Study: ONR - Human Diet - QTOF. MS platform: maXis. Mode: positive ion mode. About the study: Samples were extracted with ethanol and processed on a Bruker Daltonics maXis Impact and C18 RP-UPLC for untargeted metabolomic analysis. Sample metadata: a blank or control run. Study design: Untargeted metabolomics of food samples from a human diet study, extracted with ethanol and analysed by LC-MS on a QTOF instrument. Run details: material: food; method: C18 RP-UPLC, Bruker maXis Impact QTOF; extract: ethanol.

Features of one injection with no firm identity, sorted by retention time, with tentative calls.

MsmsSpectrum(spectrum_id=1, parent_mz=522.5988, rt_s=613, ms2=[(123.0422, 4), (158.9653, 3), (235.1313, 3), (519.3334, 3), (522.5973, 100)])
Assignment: Ion formula probably C36H76N+.

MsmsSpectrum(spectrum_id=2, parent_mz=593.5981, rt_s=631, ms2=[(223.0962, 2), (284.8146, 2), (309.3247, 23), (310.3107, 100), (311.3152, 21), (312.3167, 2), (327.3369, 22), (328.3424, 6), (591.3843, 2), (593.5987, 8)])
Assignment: Ion formula probably C38H77N2O2+. The call may need more than this one scan. (p = 0.62).
Ranked candidates for C38H76N2O2 [M+H]+: CCCCCCCCCCCCCCCCCC(=O)NCCNC(=O)CCCCCCCCCCCCCCCCC: 0.36 | not listed: 0.64

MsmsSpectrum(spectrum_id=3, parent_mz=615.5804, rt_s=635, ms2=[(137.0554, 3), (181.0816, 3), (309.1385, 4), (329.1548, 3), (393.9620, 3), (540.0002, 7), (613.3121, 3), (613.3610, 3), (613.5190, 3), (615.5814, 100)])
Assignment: Ion formula C38H76N2NaO2+; adduct and structure open. This ion alone may not settle the call.
